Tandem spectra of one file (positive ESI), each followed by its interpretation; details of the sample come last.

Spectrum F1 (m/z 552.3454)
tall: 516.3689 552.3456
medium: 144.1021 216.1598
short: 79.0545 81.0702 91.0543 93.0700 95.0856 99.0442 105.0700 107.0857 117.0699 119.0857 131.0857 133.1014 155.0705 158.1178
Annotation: Losses from the precursor: HCl to 516.3689. Fragments with one fitting formula: 158.1178 C8H16NO2+, 144.1021 C7H14NO2+, 105.0700 C8H9+, 99.0442 C5H7O2+, 93.0700 C7H9+, 91.0543 C7H7+, 79.0545 C6H7+. Eluted at 606 s.

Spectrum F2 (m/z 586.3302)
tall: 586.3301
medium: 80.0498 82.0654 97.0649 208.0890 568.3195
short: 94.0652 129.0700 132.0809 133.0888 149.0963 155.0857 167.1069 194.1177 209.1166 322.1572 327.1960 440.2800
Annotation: Losses from the precursor: H2O to 568.3195. Candidate ion formulas, none certain: C33H49NO6P+ (97% of fragment height); C32H48N3O5S+ (100% of fragment height). Under C33H49NO6P+: fragments: 568.3195 C33H47NO5P+, 327.1960 C21H27O3+, 322.1572 C17H25NO3P+, 209.1166 C12H17O3+, 194.1177 C11H16NO2+, 167.1069 C10H15O2+, 155.0857 C12H11+, 149.0963 C10H13O+, 132.0809 C9H10N+, 129.0700 C10H9+, 97.0649 C6H9O+, 94.0652 C6H8N+, 82.0654 C5H8N+, 80.0498 C5H6N+. Eluted at 611 s.

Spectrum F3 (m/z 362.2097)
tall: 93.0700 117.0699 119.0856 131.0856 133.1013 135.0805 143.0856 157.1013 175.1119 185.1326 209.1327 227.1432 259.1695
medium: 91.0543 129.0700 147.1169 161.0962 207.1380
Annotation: Candidate ion formulas, none certain: C17H33NO5P+ (100% of fragment height). The first would be C17H32NO5P as [M+H]+. Under C17H33NO5P+: peaks explained: 259.1695 C17H23O2+, 227.1432 C16H19O+, 209.1327 C16H17+, 207.1380 C13H19O2+, 185.1326 C14H17+, 175.1119 C12H15O+, 161.0962 C11H13O+, 157.1013 C12H13+, 147.1169 C11H15+, 143.0856 C11H11+, 135.0805 C9H11O+, 133.1013 C10H13+, 131.0856 C10H11+, 129.0700 C10H9+, 119.0856 C9H11+, 117.0699 C9H9+, 93.0700 C7H9+, 91.0543 C7H7+. Eluted at 593 s.

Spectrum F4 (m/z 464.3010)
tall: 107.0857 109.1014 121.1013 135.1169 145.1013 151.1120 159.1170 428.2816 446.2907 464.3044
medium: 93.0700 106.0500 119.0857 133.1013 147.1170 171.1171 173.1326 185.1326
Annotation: Losses from the precursor: H2O to 446.2907. Fragments with one fitting formula: 173.1326 C13H17+, 171.1171 C13H15+, 159.1170 C12H15+, 151.1120 C10H15O+, 147.1170 C11H15+, 145.1013 C11H13+, 135.1169 C10H15+, 133.1013 C10H13+, 121.1013 C9H13+, 119.0857 C9H11+, 109.1014 C8H13+, 107.0857 C8H11+, 106.0500 C3H8NO3+, 93.0700 C7H9+. Eluted at 600 s.

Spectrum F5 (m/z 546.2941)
tall: 285.2427 [C17H33O3+]
medium: 95.0856 [C7H11+] 104.1071 109.1013 [C8H13+] 184.0735 [C9H12O4+•] 211.2058 [C14H27O+] 303.2533 [C17H35O4+]
short: 81.0701 [C6H9+] 83.0858 [C6H11+] 85.1013 [C6H13+] 86.0966 97.1013 [C7H13+] 111.1169 [C8H15+] 123.1168 [C9H15+] 137.1326 191.0011 229.2162 [C14H29O2+] 236.1496 [C10H22NO5+]
Annotation: A weak lead: SQMG 14:0, C23H44O11S, [M+NH4]+. (p = 0.65). Eluted at 602 s.

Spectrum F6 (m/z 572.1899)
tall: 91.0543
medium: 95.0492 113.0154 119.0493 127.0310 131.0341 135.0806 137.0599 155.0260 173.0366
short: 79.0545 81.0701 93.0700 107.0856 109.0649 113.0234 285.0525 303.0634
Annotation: Fragments with one fitting formula: 137.0599 C8H9O2+, 135.0806 C9H11O+, 131.0341 C5H7O4+, 113.0234 C5H5O3+, 109.0649 C7H9O+, 107.0856 C8H11+, 95.0492 C6H7O+, 93.0700 C7H9+, 91.0543 C7H7+. Candidate ion formulas, none certain: C25H35NO12P+ (100% of fragment height). Eluted at 589 s.

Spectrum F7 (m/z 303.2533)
tall: 95.0857 [C7H11+] 285.2429 [C17H33O3+ loss of H2O]
medium: 81.0701 [C6H9+] 83.0858 [C6H11+] 85.1014 [C6H13+] 97.1014 [C7H13+] 109.1014 [C8H13+] 111.1170 [C8H15+] 123.1170 [C9H15+] 137.1326 [C10H17+] 211.2059 [C14H27O+ loss of C3H8O3] 229.2165 [C14H29O2+ loss of C3H6O2]
short: 131.0857 [C10H11+] 169.1013 243.1381 243.1749 271.1327 271.1692
Annotation: A weak lead: MG 14:0, C17H34O4, [M+H]+. (p = 0.63). Eluted at 595 s.

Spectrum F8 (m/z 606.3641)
tall: 144.0657 [C6H10NO3+] 158.0815 [C7H12NO3+] 204.0870 [C8H14NO5+]
medium: 91.0543 [C7H7+] 98.0602 [C5H8NO+] 116.0707 [C5H10NO2+] 130.0500 [C5H8NO3+] 130.0864 [C6H12NO2+] 134.0813 [C5H12NO3+] 148.0970 [C6H14NO3+] 606.3648 [C33H52NO9+ precursor]
short: 79.0545 [C6H7+] 93.0701 [C7H9+] 102.0551 [C4H8NO2+] 105.0700 [C8H9+] 107.0857 [C8H11+] 131.0856 [C10H11+] 135.0806 [C9H11O+]
Annotation: Best ion formula, uncertain: C33H52NO9+. (p = 0.52). Eluted at 590 s.

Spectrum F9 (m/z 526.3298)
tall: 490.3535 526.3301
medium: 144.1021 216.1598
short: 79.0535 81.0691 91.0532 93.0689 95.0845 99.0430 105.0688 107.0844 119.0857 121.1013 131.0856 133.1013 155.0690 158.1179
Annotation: Losses from the precursor: HCl to 490.3535. Fragments with one fitting formula: 158.1179 C8H16NO2+, 144.1021 C7H14NO2+. Eluted at 599 s.

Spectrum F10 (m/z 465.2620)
tall: 311.2585 [C19H35O3+]
medium: 83.0858 [C6H11+] 117.0548 [C5H9O3+] 155.0106 [C3H8O5P+] 253.0475 [C8H14O7P+]
short: 81.0701 [C6H9+] 93.0701 [C7H9+] 95.0857 [C7H11+] 97.1013 [C7H13+] 98.9843 [H4O4P+] 107.0856 [C8H11+] 109.1013 121.1013 [C9H13+] 129.0548 135.1170 [C10H15+] 137.0000 [C3H6O4P+] 237.2216 [C16H29O+] 447.2507 [C22H40O7P+ loss of H2O]
Annotation: Best ion formula, uncertain: C22H42O8P+. (p = 0.81). Eluted at 607 s.

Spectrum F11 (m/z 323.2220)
tall: 291.1950 [C18H27O3+ loss of CH4O]
medium: 109.1012 [C8H13+] 121.1012 [C9H13+] 137.0961 [C9H13O+] 149.0962 [C10H13O+] 163.1118 [C11H15O+] 181.1223 [C11H17O2+] 263.1644 [C16H23O3+ loss of C3H8O] 291.1604
short: 93.0699 [C7H9+] 95.0855 [C7H11+] 107.0855 [C8H11+] 119.0856 [C9H11+] 153.1274 [C10H17O+] 155.1066 [C9H15O2+] 165.0911 [C10H13O2+] 173.1174 [C9H17O3+] 323.2216 [C19H31O4+ precursor]
Annotation: A weak lead: FA 18:4;O2 methyl ester, C19H30O4, [M+H]+. (p = 0.55). Eluted at 603 s.

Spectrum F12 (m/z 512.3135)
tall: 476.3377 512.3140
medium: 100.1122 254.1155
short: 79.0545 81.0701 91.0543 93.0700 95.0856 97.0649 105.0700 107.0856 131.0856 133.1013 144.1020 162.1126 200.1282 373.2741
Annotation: Losses from the precursor: HCl to 476.3377. Fragments with one fitting formula: 144.1020 C7H14NO2+, 100.1122 C6H14N+, 97.0649 C6H9O+, 91.0543 C7H7+, 79.0545 C6H7+. Eluted at 588 s.

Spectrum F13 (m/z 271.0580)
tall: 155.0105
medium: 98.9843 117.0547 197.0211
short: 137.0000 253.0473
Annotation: Candidate ion formulas, none certain: C8H16O8P+ (100% of fragment height); C13H12NaO5+ (100% of fragment height); C9H16ClO7+ (100% of fragment height). Under C8H16O8P+: fragment formulas: 253.0473 C8H14O7P+, 197.0211 C5H10O6P+, 155.0105 C3H8O5P+, 117.0547 C5H9O3+, 98.9843 H4O4P+. Eluted at 610 s.

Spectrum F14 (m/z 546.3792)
tall: 285.2428 [C17H33O3+]
medium: 95.0856 [C7H11+] 109.1013 [C8H13+] 211.2059 [C14H27O+] 546.3809 [C32H52NO6+ precursor]
short: 81.0701 [C6H9+] 83.0858 85.1014 [C6H13+] 97.1013 [C7H13+] 104.1071 [C5H14NO+] 111.1169 [C8H15+] 123.1169 [C9H15+] 137.1326 [C10H17+] 184.0735 185.0771 229.2165 [C14H29O2+] 303.2534 [C17H35O4+] 511.2574
Annotation: Best ion formula, uncertain: C32H52NO6+. This scan alone may not settle the call. (p = 0.80). Eluted at 591 s.

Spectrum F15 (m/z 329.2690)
tall: 147.0443 215.1071 311.1650
medium: 79.0545 [C6H7+] 81.0702 [C6H9+] 87.0443 [C4H7O2+] 93.0700 [C7H9+] 95.0857 [C7H11+] 105.0700 [C8H9+] 107.0492 [C7H7O+] 107.0856 [C8H11+] 121.0650 [C8H9O+] 121.1013 [C9H13+] 189.0913 199.1120 207.0653 269.1539 283.1701
Annotation: Best ion formula, uncertain: C19H37O4+. (p = 0.72). Eluted at 599 s.

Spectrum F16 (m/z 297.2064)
tall: 159.1171 [C12H15+] 183.1171 [C14H15+] 201.1276 [C14H17O+ loss of C3H12O3]
medium: 81.0702 [C6H9+] 91.0544 [C7H7+] 93.0700 [C7H9+] 95.0856 [C7H11+] 105.0700 [C8H9+] 117.0700 [C9H9+] 119.0857 [C9H11+] 123.0806 [C8H11O+] 131.0857 [C10H11+] 135.0806 [C9H11O+] 141.0700 [C11H9+] 157.1014 [C12H13+] 173.1327 233.1539 [C15H21O2+ loss of C2H8O2] 265.1806 [C16H25O3+ loss of CH4O]
Annotation: Ion C17H29O4+, likely [M+H]+ of C17H28O4; structure open. (p = 0.74). Eluted at 609 s.
Possible structures for C17H28O4 [M+H]+ (probability): COC(=O)CCCC=CCC=CCC=CCC(OC)OC (in silico) (15%); not listed (85%)

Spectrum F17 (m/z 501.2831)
tall: 117.0547 [C5H9O3+]
medium: 155.0106 [C3H8O5P+] 329.2691 [C19H37O4+]
short: 83.0858 98.9843 [H4O4P+] 173.0212 [C3H10O6P+] 197.0212 [C5H10O6P+] 247.0580 253.0475 [C8H14O7P+] 311.2584 [C19H35O3+]
Annotation: A weak lead: LPG 16:0;O, C22H45O10P, [M+H]+. (p = 0.63). Eluted at 604 s.

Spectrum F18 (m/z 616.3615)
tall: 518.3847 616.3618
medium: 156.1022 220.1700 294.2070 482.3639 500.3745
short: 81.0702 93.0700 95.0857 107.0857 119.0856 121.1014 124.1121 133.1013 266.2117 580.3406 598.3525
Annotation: Losses from the precursor: H2O to 598.3525, 2 H2O to 580.3406, H3PO4 to 518.3847. Fragments with one fitting formula: 156.1022 C8H14NO2+, 133.1013 C10H13+, 124.1121 C8H14N+, 121.1014 C9H13+, 119.0856 C9H11+, 107.0857 C8H11+, 95.0857 C7H11+, 93.0700 C7H9+, 81.0702 C6H9+. Eluted at 594 s.

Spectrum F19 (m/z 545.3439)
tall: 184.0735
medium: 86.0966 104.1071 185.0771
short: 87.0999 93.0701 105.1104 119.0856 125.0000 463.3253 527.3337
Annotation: Ion formula C28H51NO7P+; adduct and structure open. Class: Glycerophospholipids. The selected precursor is its M+1 isotope peak. (p = 0.92). Eluted at 588 s.

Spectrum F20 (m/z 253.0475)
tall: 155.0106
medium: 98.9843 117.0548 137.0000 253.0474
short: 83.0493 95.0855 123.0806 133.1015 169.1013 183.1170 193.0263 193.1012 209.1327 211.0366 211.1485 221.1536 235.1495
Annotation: Fragments with one fitting formula: 117.0548 C5H9O3+. Candidate ion formulas, none certain: C8H14O7P+ (71% of fragment height); C13H10NaO4+ (65% of fragment height). Eluted at 611 s.

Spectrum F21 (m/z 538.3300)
tall: 184.0736 [C5H15NO4P+] 502.3530 538.3268 [C29H49NO6P+ precursor]
medium: 81.0702 [C6H9+] 93.0701 [C7H9+] 95.0856 [C7H11+] 100.1122 [C6H14N+] 105.0700 [C8H9+] 107.0855 [C8H11+] 109.1014 [C8H13+] 119.0858 [C9H11+] 121.0650 [C8H9O+] 121.1013 [C9H13+] 131.0857 [C10H11+] 133.1014 [C10H13+] 135.0805 [C9H11O+] 149.0962 [C10H13O+] 520.3911
Annotation: Best ion formula, uncertain: C29H49NO6P+. Another ion of the same compound would help confirm this. (p = 0.72). Eluted at 597 s.

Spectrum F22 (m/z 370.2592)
tall: 209.1174 [C12H17O3+] 237.1124
medium: 269.1386 [C14H21O5+] 293.1751 [C17H25O4+ loss of C3H11NO] 325.2013 [C18H29O5+ loss of C2H7N]
short: 153.0547 159.1171 181.0499 187.1119 191.1068 201.1276 219.1027 219.1379 229.1228 233.1537 261.1488 289.1442 321.1698
Annotation: Best ion formula, uncertain: C20H36NO5+. (p = 0.58). Eluted at 600 s.

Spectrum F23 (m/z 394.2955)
tall: 257.1539 285.1491 313.1447 317.1751 345.1697
medium: 97.0650 [C6H9O+] 119.0857 [C9H11+] 133.1013 [C10H13+] 145.1014 [C11H13+] 169.1012 [C13H13+] 183.1169 [C14H15+] 187.1118 [C13H15O+] 211.1124 [C15H15O+] 225.1279 243.1382 253.1225 299.1643 299.2008 [C20H27O2+ loss of C3H13NO2]
Annotation: Best ion formula, uncertain: C23H40NO4+. (p = 0.75). Eluted at 597 s.

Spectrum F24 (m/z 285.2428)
tall: 285.2429 [C17H33O3+ precursor]
medium: 81.0701 [C6H9+] 85.1014 [C6H13+] 95.0856 [C7H11+] 109.1013 [C8H13+] 211.1485 229.2166 [C14H29O2+ loss of C3H4O]
short: 83.0857 [C6H11+] 85.0650 [C5H9O+] 97.1013 [C7H13+] 111.1169 [C8H15+] 123.1169 [C9H15+] 155.0857 169.1010 183.1170 211.2056 [C14H27O+ loss of C3H6O2] 225.1277 253.1229
Annotation: A weak lead: MG 14:0, C17H34O4, [M+H-H2O]+. (p = 0.64). Eluted at 596 s.

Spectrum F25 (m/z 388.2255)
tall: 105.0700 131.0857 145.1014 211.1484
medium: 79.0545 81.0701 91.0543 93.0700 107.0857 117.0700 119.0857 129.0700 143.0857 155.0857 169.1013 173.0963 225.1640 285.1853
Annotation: Fragments with one fitting formula: 169.1013 C13H13+, 155.0857 C12H11+, 145.1014 C11H13+, 143.0857 C11H11+, 131.0857 C10H11+, 129.0700 C10H9+, 119.0857 C9H11+, 117.0700 C9H9+, 107.0857 C8H11+, 105.0700 C8H9+, 93.0700 C7H9+, 91.0543 C7H7+, 81.0701 C6H9+, 79.0545 C6H7+. Eluted at 611 s.

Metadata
Source given for the study: Ocean Environmental Samples
Acquired on: Q Exactive
Method: Q Exactive
Setting: ocean, CCE P2107 cruise
Study: 220420 CCEP2107JA EnvMetabOrbi
